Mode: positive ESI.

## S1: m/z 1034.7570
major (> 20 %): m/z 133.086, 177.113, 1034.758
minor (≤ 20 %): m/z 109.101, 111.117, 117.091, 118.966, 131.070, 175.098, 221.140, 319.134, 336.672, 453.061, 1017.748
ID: Tentative composition C52H108NO18+. This ion alone may not settle the call. Confidence 0.57. Retention 12.0 min.
Annotated peaks: 1034.758: C52H108NO18+ precursor; 319.134: C21H19O3+; 177.113: C8H17O4+; 133.086: C6H13O3+; 131.070: C6H11O3+; 117.091: C6H13O2+; 111.117: C8H15+; 109.101: C8H13+

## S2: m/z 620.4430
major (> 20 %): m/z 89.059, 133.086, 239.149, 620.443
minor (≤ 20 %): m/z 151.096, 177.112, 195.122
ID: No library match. No confident formula. By mass alone: 133.086 C6H13O3+, 89.059 C4H9O2+. Retention 12.4 min.

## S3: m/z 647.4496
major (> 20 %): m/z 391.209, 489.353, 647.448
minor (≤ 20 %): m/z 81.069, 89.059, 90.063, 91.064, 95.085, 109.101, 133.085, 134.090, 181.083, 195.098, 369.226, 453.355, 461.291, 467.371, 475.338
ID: Tentative composition C36H64NaO8+. Retention 12.5 min.
Annotated peaks: 647.448: C36H64NaO8+ precursor; 489.353: C28H50NaO5+; 475.338: C27H48NaO5+; 467.371: C26H52NaO5+; 453.355: C25H50NaO5+; 391.209: C20H32NaO6+; 181.083: C8H14NaO3+; 109.101: C8H13+; 95.085: C7H11+; 81.069: C6H9+

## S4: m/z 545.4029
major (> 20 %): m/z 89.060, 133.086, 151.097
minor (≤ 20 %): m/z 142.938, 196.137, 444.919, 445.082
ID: Tentatively CCCCCCCCCCCCCCOCCOCCOCCOCCOCCOCCOCCO or a related isomer (C28H58O8, [M+Na]+). Class: Organooxygen compounds. This ion alone may not settle the call. Confidence 0.56. Retention 12.6 min.
Annotated peaks: 151.097: C6H15O4+

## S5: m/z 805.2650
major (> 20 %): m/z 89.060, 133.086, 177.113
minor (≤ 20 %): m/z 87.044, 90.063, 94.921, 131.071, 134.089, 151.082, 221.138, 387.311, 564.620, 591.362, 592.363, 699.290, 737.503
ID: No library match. No confident formula. By mass alone: 133.086 C6H13O3+, 89.060 C4H9O2+, 87.044 C4H7O2+. Retention 12.8 min.

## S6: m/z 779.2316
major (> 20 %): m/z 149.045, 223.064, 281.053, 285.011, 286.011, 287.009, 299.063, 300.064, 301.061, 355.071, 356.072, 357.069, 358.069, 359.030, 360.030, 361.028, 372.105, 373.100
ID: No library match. No confident formula. Retention 12.8 min.

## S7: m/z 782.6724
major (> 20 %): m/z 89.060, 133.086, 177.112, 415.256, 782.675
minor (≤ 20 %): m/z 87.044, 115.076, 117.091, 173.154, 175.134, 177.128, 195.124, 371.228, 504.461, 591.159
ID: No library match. No confident formula. By mass alone: 173.154 C10H21O2+, 133.086 C6H13O3+, 117.091 C6H13O2+, 89.060 C4H9O2+, 87.044 C4H7O2+. Retention 13.0 min.

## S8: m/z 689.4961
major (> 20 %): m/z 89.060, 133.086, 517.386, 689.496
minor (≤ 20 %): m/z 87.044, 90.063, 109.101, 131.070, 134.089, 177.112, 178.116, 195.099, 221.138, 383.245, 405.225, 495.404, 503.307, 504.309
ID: Tentative composition C39H70NaO8+. This spectrum alone may not be enough to confirm it. Confidence 0.56. Retention 13.6 min.
Annotated peaks: 689.496: C39H70NaO8+ precursor; 517.386: C30H54NaO5+; 405.225: C21H34NaO6+; 195.099: C9H16NaO3+; 109.101: C8H13+; 87.044: C4H7O2+

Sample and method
Source: Burkholderia
Acquired on: Orbitrap ID-X
Preparation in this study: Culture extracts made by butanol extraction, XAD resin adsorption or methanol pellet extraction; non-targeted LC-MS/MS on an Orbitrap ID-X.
Run details: extract: butanol; medium: 2S4G; method: Orbitrap ID-X LC-MS/MS
Title: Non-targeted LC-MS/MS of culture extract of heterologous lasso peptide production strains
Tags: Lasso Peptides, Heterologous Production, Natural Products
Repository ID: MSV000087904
